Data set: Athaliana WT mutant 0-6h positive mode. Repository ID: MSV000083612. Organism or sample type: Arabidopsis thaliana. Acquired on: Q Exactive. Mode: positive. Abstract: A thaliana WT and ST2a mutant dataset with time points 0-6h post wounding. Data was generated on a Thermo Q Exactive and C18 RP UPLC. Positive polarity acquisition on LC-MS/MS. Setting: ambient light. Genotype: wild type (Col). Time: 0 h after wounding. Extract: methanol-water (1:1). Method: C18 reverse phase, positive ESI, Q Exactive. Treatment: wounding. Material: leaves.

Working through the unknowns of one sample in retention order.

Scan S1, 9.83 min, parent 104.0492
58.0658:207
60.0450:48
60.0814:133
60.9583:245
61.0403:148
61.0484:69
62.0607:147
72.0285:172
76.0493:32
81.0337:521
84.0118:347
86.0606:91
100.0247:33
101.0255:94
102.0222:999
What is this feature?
No formula scored well. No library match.

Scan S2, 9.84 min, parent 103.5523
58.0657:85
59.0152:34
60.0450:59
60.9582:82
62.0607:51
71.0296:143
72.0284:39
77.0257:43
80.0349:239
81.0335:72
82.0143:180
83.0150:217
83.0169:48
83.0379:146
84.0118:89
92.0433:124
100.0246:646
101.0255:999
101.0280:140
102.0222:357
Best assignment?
No formula scored well. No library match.

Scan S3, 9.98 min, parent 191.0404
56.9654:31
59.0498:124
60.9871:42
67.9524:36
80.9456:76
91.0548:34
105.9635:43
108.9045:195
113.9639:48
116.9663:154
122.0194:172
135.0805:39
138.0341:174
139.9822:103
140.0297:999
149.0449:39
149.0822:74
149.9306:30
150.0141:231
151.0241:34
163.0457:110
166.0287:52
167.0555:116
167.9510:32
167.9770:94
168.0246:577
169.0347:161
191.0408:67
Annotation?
Mass differences fit CO to 163.0457. No formula scored well. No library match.

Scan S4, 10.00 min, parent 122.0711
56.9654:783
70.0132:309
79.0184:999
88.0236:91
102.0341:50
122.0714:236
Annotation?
Ion formula probably C6H8N3+. This spectrum alone may not be enough to confirm it. Some main peaks are unassigned, so the spectrum may be mixed.

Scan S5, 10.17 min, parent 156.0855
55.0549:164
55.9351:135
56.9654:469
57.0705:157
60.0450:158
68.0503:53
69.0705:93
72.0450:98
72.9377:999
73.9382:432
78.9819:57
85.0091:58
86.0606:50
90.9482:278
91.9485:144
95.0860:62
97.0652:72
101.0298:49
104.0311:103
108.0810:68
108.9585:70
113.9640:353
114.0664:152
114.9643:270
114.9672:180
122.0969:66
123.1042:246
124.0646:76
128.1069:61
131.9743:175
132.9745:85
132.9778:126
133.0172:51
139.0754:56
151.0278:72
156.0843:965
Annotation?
Low-mass fragments fit 122.0969 C8H12N+, 108.0810 C7H10N+, 95.0860 C7H11+, 69.0705 C5H9+, 68.0503 C4H6N+, 57.0705 C4H9+, 55.0549 C4H7+. No formula scored well. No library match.

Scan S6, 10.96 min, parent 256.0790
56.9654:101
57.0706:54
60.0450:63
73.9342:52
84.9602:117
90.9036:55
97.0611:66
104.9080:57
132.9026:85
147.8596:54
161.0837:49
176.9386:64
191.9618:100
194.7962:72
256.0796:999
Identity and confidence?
Ion formula C10H19NNaOS2+; adduct and structure open. This ion alone may not settle the call.

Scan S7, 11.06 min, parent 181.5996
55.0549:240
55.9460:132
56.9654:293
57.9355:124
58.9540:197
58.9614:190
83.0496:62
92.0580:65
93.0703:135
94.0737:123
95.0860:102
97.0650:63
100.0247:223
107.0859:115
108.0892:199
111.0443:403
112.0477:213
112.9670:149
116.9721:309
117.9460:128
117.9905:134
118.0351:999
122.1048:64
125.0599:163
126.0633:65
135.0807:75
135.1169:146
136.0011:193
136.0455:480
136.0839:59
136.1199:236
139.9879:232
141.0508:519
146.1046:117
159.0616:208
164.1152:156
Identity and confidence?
No formula scored well. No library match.

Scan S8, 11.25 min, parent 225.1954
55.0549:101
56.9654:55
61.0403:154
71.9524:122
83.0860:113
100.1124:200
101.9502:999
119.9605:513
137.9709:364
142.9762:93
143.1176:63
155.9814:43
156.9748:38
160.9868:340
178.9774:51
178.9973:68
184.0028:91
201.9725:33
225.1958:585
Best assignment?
Ion formula C13H25N2O+; adduct and structure open. Some main peaks are unassigned, so the spectrum may be mixed.

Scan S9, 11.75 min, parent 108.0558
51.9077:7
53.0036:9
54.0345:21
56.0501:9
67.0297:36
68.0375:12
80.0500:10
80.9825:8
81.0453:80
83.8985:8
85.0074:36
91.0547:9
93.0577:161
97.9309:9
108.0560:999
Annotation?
Ion formula probably C5H6N3+.

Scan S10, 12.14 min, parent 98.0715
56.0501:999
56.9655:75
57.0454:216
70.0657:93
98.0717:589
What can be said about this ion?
Ion C4H8N3+, likely [M+H]+ of C4H7N3; structure open.
Peak assignments: m/z 56.0501 C3H6N+ (loss of CH2N2); m/z 57.0454 C2H5N2+ (loss of C2H3N); m/z 98.0717 precursor

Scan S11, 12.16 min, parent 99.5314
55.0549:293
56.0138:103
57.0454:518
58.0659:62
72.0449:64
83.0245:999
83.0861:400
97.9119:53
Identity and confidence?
No formula scored well. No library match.

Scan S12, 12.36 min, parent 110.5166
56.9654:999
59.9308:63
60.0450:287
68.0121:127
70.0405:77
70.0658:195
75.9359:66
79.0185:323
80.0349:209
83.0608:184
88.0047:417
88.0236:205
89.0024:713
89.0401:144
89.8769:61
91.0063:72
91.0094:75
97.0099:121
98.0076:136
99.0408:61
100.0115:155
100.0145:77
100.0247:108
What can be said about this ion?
No formula scored well. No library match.

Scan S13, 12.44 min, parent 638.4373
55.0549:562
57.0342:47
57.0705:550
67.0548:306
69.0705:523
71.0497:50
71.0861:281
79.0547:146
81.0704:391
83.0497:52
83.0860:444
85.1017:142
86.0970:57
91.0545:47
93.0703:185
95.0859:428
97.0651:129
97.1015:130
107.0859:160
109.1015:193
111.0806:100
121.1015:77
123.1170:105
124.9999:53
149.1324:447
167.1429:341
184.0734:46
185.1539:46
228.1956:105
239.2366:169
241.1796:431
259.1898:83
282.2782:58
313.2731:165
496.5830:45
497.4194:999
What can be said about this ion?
A weak lead: PE 27:0;O, C32H64NO9P, [M+H]+.
Peak assignments: m/z 55.0549 C4H7+; m/z 57.0342 C3H5O+; m/z 57.0705 C4H9+; m/z 67.0548 C5H7+; m/z 69.0705 C5H9+; m/z 71.0497 C4H7O+; m/z 71.0861 C5H11+; m/z 79.0547 C6H7+; m/z 81.0704 C6H9+; m/z 83.0497 C5H7O+; m/z 83.0860 C6H11+; m/z 85.1017 C6H13+; m/z 86.0970 C5H12N+; m/z 91.0545 C7H7+; m/z 93.0703 C7H9+; m/z 95.0859 C7H11+; m/z 97.0651 C6H9O+; m/z 97.1015 C7H13+; m/z 107.0859 C8H11+; m/z 109.1015 C8H13+; m/z 111.0806 C7H11O+; m/z 121.1015 C9H13+; m/z 123.1170 C9H15+; m/z 124.9999 C2H6O4P+; m/z 149.1324 C11H17+; m/z 167.1429 C11H19O+; m/z 184.0734 C5H15NO4P+; m/z 185.1539 C11H21O2+; m/z 228.1956 C13H26NO2+; m/z 239.2366 C16H31O+; m/z 241.1796 C14H25O3+; m/z 313.2731 C19H37O3+; m/z 497.4194 C30H57O5+

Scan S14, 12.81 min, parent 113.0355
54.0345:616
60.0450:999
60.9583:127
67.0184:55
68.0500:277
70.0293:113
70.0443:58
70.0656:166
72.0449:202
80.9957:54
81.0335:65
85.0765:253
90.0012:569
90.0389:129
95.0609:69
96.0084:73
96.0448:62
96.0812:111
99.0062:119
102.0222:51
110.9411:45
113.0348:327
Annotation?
Ion C4H5N2O2+, likely [M+H]+ of C4H4N2O2; structure open. Some main peaks are unassigned, so the spectrum may be mixed.

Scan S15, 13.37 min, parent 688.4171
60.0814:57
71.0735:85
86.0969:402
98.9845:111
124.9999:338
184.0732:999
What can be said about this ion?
Ion formula probably C33H64NNaO10P+. Likely class: Glycerophospholipids.
Peak assignments: m/z 60.0814 C3H10N+; m/z 86.0969 C5H12N+
